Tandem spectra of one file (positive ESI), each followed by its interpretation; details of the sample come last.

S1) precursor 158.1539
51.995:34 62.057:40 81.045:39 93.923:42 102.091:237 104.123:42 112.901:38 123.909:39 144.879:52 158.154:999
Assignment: Ion C9H20NO+, likely [M+H]+ of C9H19NO; structure open. Retention 1860 s.

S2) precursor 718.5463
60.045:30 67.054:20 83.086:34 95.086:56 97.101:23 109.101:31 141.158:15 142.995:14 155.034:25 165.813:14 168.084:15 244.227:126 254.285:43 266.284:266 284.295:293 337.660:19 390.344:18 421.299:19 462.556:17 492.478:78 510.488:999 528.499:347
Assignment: Ion C39H76NO10+, likely [M+H]+ of C39H75NO10; structure open. Class: Sphingolipids. Estimated probability 0.93. Retention 1922 s.
Annotated peaks: 528.499: C32H66NO4+; 510.488: C32H64NO3+; 492.478: C32H62NO2+; 284.295: C18H38NO+; 266.284: C18H36N+; 254.285: C17H36N+; 244.227: C14H30NO2+; 95.086: C7H11+
Structure candidates for C39H75NO10 [M+H]+, most likely first: CCCCCCCCCCCCCCCC(O)C(COC1OC(C(=O)OC)C(O)C(O)C1O)NC(=O)C(O)CCCCCCCCCCCC: 0.16; not listed: 0.84

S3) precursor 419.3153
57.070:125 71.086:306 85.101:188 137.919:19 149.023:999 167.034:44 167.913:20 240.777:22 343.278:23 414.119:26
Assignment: Candidate ion formulas, none certain: C26H43O4+ (77% of fragment height). Assuming C26H43O4+: assigned ions: 167.034 C8H7O4+, 149.023 C8H5O3+, 85.101 C6H13+, 71.086 C5H11+, 57.070 C4H9+. Retention 1943 s.

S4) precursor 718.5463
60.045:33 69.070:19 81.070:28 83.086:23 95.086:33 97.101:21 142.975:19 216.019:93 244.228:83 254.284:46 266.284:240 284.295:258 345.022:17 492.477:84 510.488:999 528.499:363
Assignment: Ion C39H76NO10+, likely [M+H]+ of C39H75NO10; structure open. Class: Sphingolipids. Estimated probability 0.93. Retention 1943 s.
Annotated peaks: 528.499: C32H66NO4+; 510.488: C32H64NO3+; 492.477: C32H62NO2+; 284.295: C18H38NO+; 266.284: C18H36N+; 254.284: C17H36N+; 244.228: C14H30NO2+
Structure candidates for C39H75NO10 [M+H]+, most likely first: CCCCCCCCCCCCCCCC(O)C(COC1OC(C(=O)OC)C(O)C(O)C1O)NC(=O)C(O)CCCCCCCCCCCC: 0.16; not listed: 0.84

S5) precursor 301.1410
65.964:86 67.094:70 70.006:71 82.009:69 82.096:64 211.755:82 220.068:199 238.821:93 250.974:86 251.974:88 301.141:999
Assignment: The ion is C16H22NaO4+. This ion alone may not settle the call. Retention 1882 s.

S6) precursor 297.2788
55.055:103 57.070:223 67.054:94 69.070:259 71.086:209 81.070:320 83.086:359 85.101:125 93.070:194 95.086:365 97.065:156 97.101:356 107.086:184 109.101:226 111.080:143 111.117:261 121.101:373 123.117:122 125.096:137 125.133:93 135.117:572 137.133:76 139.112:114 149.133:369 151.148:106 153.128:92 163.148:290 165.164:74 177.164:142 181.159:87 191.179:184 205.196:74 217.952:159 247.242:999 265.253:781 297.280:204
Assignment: Ion C19H37O2+, likely [M+H]+ of C19H36O2; structure open. Estimated probability 0.83. Retention 1842 s.
Annotated peaks: 297.280: precursor; 265.253: C18H33O+ loss of CH4O; 247.242: C18H31+ loss of CH6O2; 181.159: C12H21O+; 165.164: C12H21+; 163.148: C12H19+; 153.128: C10H17O+; 151.148: C11H19+; 149.133: C11H17+; 139.112: C9H15O+; 137.133: C10H17+; 135.117: C10H15+; 125.133: C9H17+; 125.096: C8H13O+; 123.117: C9H15+; 111.117: C8H15+; 111.080: C7H11O+; 109.101: C8H13+; 107.086: C8H11+; 97.101: C7H13+; 97.065: C6H9O+; 95.086: C7H11+; 93.070: C7H9+; 85.101: C6H13+; 83.086: C6H11+; 81.070: C6H9+; 71.086: C5H11+; 69.070: C5H9+; 67.054: C5H7+; 57.070: C4H9+; 55.055: C4H7+

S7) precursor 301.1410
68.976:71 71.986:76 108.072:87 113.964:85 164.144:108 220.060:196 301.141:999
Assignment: The ion is C16H22NaO4+. This ion alone may not settle the call. Retention 1926 s.

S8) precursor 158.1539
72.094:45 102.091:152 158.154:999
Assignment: Ion C9H20NO+, likely [M+H]+ of C9H19NO; structure open. A better scan would help confirm this. Estimated probability 0.85. Retention 1924 s.
Annotated peaks: 158.154: precursor; 102.091: C5H12NO+ loss of C4H8

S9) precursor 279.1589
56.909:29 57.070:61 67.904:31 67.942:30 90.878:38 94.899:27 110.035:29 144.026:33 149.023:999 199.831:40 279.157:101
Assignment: Tentatively Dibutyl phthalate, CCCCOC(=O)c1ccccc1C(=O)OCCCC or a related isomer (C16H22O4, [M+H]+). Estimated probability 0.52. Retention 1876 s.
Annotated peaks: 279.157: precursor; 149.023: C8H5O3+; 57.070: C4H9+
Structure candidates for C16H22O4 [M+H]+, most likely first: Dibutyl phthalate, CCCCOC(=O)c1ccccc1C(=O)OCCCC: 0.52; Diisobutyl phthalate, CC(C)COC(=O)c1ccccc1C(=O)OCC(C)C: 0.11; MEHP, CCCCC(CC)COC(=O)c1ccccc1C(=O)O: 0.03; not listed: 0.34

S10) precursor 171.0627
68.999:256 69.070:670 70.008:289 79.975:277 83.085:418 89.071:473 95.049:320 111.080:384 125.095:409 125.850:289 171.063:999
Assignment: Ion formula probably C6H12NaO4+. This spectrum alone may not be enough to confirm it. Retention 1935 s.

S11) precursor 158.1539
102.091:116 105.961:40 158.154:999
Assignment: Ion C9H20NO+, likely [M+H]+ of C9H19NO; structure open. A better scan would help confirm this. Estimated probability 0.85. Retention 1903 s.
Annotated peaks: 158.154: precursor; 102.091: C5H12NO+ loss of C4H8

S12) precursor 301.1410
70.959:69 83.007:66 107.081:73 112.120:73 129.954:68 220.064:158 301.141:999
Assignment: The ion is C16H22NaO4+. This ion alone may not settle the call. Retention 1861 s.

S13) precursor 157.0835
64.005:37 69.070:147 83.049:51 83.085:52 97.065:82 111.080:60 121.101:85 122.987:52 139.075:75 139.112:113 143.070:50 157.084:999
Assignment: Ion formula probably C6H14NaO3+. This spectrum alone may not be enough to confirm it. Retention 1901 s.

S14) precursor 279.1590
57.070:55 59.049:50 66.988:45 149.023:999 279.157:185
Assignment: Tentatively Diisobutyl phthalate, CC(C)COC(=O)c1ccccc1C(=O)OCC(C)C or a related isomer (C16H22O4, [M+H]+). Estimated probability 0.53. Retention 1941 s.
Annotated peaks: 279.157: precursor; 149.023: C8H5O3+; 59.049: C3H7O+; 57.070: C4H9+
Structure candidates for C16H22O4 [M+H]+, most likely first: Dibutyl phthalate, CCCCOC(=O)c1ccccc1C(=O)OCCCC: 0.30; Diisobutyl phthalate, CC(C)COC(=O)c1ccccc1C(=O)OCC(C)C: 0.13; MEHP, CCCCC(CC)COC(=O)c1ccccc1C(=O)O: 0.03; Octyl hydrogen phthalate, CCCCCCCCOC(=O)c1ccccc1C(=O)O: 0.03; not listed: 0.51

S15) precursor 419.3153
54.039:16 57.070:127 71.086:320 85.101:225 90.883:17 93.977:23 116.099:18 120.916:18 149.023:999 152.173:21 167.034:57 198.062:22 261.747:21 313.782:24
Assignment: Candidate ion formulas, none certain: C26H43O4+ (67% of fragment height). If right, neutral C26H42O4, [M+H]+. Assuming C26H43O4+: peaks explained: 167.034 C8H7O4+, 149.023 C8H5O3+, 85.101 C6H13+, 71.086 C5H11+, 57.070 C4H9+. Retention 1922 s.

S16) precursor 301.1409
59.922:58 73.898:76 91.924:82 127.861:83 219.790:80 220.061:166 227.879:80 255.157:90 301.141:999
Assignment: The ion is C16H22NaO4+. This ion alone may not settle the call. Retention 1839 s.

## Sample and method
Source given for the study: environmental samples
Study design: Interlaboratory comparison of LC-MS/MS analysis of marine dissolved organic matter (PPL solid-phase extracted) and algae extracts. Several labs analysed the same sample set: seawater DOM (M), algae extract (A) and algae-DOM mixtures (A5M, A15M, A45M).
Material: algae extract
Method: laboratory 24
Extract: PPL solid-phase extraction
Data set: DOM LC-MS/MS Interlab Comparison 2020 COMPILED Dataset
